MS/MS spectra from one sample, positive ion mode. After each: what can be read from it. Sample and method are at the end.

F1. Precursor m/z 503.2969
VERY STRONG (50-100%) | 89.0592 [C4H9O2+], 133.0860 [C6H13O3+], 373.2641
STRONG (20-50%) | 45.0321 [C2H5O+], 177.1040, 355.2621
MEDIUM (5-20%) | 261.1761, 471.3038
Annotation: Ion formula probably C22H47O12+. This ion alone may not settle the call. Confidence 0.72. RT 1.8 min.

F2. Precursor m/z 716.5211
VERY STRONG (50-100%) | 575.5089 [C34H72O4P+]
STRONG (20-50%) | 184.0714 [C5H15NO4P+]
MEDIUM (5-20%) | 716.5181 [C39H75NO8P+ (precursor)]
WEAK (0-5%) | 353.2397, 454.2773
Annotation: Ion formula probably C39H75NO8P+. Likely class: Glycerophospholipids. Confidence 0.81. RT 1.8 min.

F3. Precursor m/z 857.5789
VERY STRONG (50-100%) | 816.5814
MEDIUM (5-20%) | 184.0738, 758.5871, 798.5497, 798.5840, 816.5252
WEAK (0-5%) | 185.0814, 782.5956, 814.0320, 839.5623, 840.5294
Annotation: Tentatively the lipid PC 42:9 (C50H82NO8P, [M+H]+). What was isolated is the M+1 isotope of that ion. Confidence 0.65. RT 1.8 min.

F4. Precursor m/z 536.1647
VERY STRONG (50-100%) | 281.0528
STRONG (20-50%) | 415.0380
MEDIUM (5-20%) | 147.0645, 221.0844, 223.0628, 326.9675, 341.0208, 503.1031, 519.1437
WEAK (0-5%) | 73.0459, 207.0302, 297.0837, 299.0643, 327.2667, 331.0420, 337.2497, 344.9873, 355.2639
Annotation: Reads as siloxane background ion. Confidence 0.95. RT 1.8 min.

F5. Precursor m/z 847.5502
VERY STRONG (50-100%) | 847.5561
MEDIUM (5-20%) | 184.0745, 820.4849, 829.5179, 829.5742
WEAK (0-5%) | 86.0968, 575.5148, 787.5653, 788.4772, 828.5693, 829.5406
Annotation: Mass differences fit H2O to 829.5406, C3H9N to 788.4772. Low-mass fragments fit 86.0968 C5H12N+. RT 1.8 min.

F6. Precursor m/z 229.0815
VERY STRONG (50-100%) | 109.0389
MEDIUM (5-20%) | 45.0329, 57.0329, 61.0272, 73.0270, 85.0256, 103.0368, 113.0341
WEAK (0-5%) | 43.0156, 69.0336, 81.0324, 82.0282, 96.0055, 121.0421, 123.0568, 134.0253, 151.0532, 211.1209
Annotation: Low-mass fragments fit 103.0368 C4H7O3+, 73.0270 C3H5O2+, 61.0272 C2H5O2+, 57.0329 C3H5O+, 45.0329 C2H5O+. Tentative formulas, best first: C7H18O6P+ (score 0.40, explains 74%). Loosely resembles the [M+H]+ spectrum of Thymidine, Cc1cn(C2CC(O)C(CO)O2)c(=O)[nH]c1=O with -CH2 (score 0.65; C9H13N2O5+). RT 1.9 min.

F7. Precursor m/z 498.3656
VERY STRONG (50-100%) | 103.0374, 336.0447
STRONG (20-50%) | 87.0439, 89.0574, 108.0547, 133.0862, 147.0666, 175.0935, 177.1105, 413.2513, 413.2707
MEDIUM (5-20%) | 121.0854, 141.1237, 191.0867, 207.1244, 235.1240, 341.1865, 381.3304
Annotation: Low-mass fragments fit 103.0374 C4H7O3+, 89.0574 C4H9O2+, 87.0439 C4H7O2+. RT 1.9 min.

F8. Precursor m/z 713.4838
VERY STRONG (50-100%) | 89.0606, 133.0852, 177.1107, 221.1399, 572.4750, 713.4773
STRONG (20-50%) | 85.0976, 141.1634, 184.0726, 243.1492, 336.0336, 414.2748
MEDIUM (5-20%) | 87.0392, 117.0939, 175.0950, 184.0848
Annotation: Low-mass fragments fit 141.1634 C10H21+, 89.0606 C4H9O2+. RT 1.9 min.

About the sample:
Study design: Metabolites in vinegar were profiled by UPLC-QTOF-MS.
Preparation in this study: UPLC-QTOF-MS of vinegar, positive mode.
Run type: pooled QC
Method: positive mode UPLC-QTOF
Dataset: Analysis of metabolites in vinegar using UPLC-Qtof-MS
Keywords: vinegar
Accession: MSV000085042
